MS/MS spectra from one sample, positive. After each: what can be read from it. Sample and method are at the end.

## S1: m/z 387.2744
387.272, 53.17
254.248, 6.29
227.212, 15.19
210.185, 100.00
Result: Ranked ion formulas (unconfirmed): C22H35N4O2+ (97% of fragment height). Top candidate: [M+H]+ of C22H34N4O2. Under C22H35N4O2+: fragment formulas: 254.248 C16H32NO+, 227.212 C13H27N2O+, 210.185 C13H24NO+. Retention 343 s.

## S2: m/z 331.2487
313.180, 14.86
285.186, 14.11
271.169, 14.58
254.211, 15.80
197.153, 62.94 <C12H21O2+ (loss of C6H14O3)>
187.112, 15.25
165.049, 16.59
163.148, 15.15 <C12H19+ (loss of C6H16O5)>
155.143, 19.31 <C10H19O+ (loss of C8H16O4)>
145.101, 23.24 <C11H13+ (loss of C7H22O5)>
141.091, 67.72 <C8H13O2+ (loss of C10H22O3)>
139.112, 12.18 <C9H15O+ (loss of C9H20O4)>
137.132, 14.45 <C10H17+ (loss of C8H18O5)>
135.102, 100.00 <C6H15O3+ (loss of C12H20O2)>
133.101, 12.44 <C10H13+ (loss of C8H22O5)>
123.080, 46.80 <C8H11O+>
121.101, 16.04 <C9H13+>
119.085, 12.84 <C9H11+>
117.091, 27.12 <C6H13O2+>
113.096, 13.07 <C7H13O+>
109.101, 15.93 <C8H13+>
107.086, 16.69 <C8H11+>
98.984, 14.42
95.086, 47.44 <C7H11+>
93.070, 18.16 <C7H9+>
89.060, 39.70
83.086, 12.48 <C6H11+>
81.070, 18.98 <C6H9+>
Result: Ion formula probably C18H35O5+. This ion alone may not settle the call. Retention 347 s.

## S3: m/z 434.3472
209.190, 8.27 <C14H25O+>
209.138, 73.49 <C9H21O5+>
191.179, 30.91 <C14H23+>
191.128, 7.97 <C9H19O4+>
165.112, 8.10 <C7H17O4+>
153.127, 15.48 <C10H17O+>
149.133, 12.02 <C11H17+>
135.117, 100.00 <C10H15+>
133.086, 72.90
125.096, 6.28 <C8H13O+>
121.101, 26.00 <C9H13+>
119.086, 5.88 <C9H11+>
109.101, 21.83 <C8H13+>
107.086, 28.64 <C8H11+>
103.075, 4.65 <C5H11O2+>
97.065, 8.12 <C6H9O+>
95.085, 31.32 <C7H11+>
93.070, 14.00 <C7H9+>
89.060, 51.37
83.086, 15.09 <C6H11+>
Result: Likely formula C23H44O6 ([M+NH4]+, ion C23H48NO6+). Retention 348 s.

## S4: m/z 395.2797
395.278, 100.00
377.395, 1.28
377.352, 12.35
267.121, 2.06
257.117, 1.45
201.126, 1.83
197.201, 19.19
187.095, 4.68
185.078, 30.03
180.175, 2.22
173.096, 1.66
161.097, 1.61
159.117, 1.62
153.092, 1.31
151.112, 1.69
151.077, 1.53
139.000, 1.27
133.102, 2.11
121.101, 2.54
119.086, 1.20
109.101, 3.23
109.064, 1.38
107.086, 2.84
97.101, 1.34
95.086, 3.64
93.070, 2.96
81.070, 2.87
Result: Low-mass fragments fit 159.117 C12H15+, 133.102 C10H13+, 121.101 C9H13+, 109.101 C8H13+, 107.086 C8H11+, 95.086 C7H11+, 93.070 C7H9+, 81.070 C6H9+. Retention 349 s.

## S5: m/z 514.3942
497.369, 9.55 <C25H53O9+ (loss of NH3)>
371.229, 5.19 <C16H35O9+ (loss of C9H21N)>
259.227, 4.48 <C15H31O3+>
215.201, 8.71 <C13H27O2+>
177.112, 17.96 <C8H17O4+>
133.086, 59.52 <C6H13O3+>
117.091, 5.71 <C6H13O2+>
89.060, 100.00 <C4H9O2+>
87.044, 4.37 <C4H7O2+>
85.101, 20.54 <C6H13+>
Result: [M+NH4]+ of C25H52O9; best candidate, uncertain: CCCCCCCCCOCCOCCOCCOCCOCCOCCOCCOCCO. Likely class: Organooxygen compounds. Retention 349 s.
Ranked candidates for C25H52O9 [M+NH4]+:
CCCCCCCCCOCCOCCOCCOCCOCCOCCOCCOCCO 0.65
something else 0.35

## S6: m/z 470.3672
453.343, 11.33 <C23H49O8+ (loss of NH3)>
327.201, 9.65 <C14H31O8+ (loss of C9H21N)>
259.227, 5.27
215.201, 7.18 <C13H27O2+>
177.112, 15.86 <C8H17O4+>
133.086, 52.49 <C6H13O3+>
127.148, 4.17 <C9H19+>
117.091, 4.50 <C6H13O2+>
89.060, 100.00 <C4H9O2+>
85.101, 21.06 <C6H13+>
Result: [M+NH4]+ of C23H48O8; best candidate, uncertain: CCCCCCCCCOCCOCCOCCOCCOCCOCCOCCO. Likely class: Organooxygen compounds. Retention 349 s.
Ranked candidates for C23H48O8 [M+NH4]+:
CCCCCCCCCOCCOCCOCCOCCOCCOCCOCCO 0.62
something else 0.38

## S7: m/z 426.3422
409.316, 16.75 <C21H45O7+ (loss of NH3)>
283.175, 13.61 <C12H27O7+ (loss of C9H21N)>
215.201, 7.36 <C13H27O2+>
177.112, 15.27 <C8H17O4+>
168.139, 4.40 <C10H18NO+>
133.086, 49.49 <C6H13O3+>
89.060, 100.00 <C4H9O2+>
85.101, 19.23 <C6H13+>
Result: [M+NH4]+ of C21H44O7; best candidate, uncertain: CCCCCCCCCOCCOCCOCCOCCOCCOCCO. Likely class: Organooxygen compounds. Retention 351 s.
Ranked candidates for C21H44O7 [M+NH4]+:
CCCCCCCCCOCCOCCOCCOCCOCCOCCO 0.66
something else 0.34

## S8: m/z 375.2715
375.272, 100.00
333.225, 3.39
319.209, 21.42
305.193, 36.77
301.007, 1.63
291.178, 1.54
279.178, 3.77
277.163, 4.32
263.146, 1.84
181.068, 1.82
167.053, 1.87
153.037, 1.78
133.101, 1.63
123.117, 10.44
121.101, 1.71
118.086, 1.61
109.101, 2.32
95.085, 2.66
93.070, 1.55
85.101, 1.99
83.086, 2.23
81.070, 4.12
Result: Precursor loses C4H8 to 319.209. Low-mass fragments fit 123.117 C9H15+, 109.101 C8H13+, 95.085 C7H11+, 85.101 C6H13+, 83.086 C6H11+, 81.070 C6H9+. Ranked ion formulas (unconfirmed): C24H39OS+ (94% of fragment height). Retention 352 s.

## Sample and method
Source given for the study: environmental samples
Mass spectrometer: Q Exactive
Extract: solid phase extraction (PPL), methanol
Method: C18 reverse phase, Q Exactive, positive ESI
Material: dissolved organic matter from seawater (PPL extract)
Study: Lab ETNP 2017 and 2018
Keywords: DOM, marine metabolomes
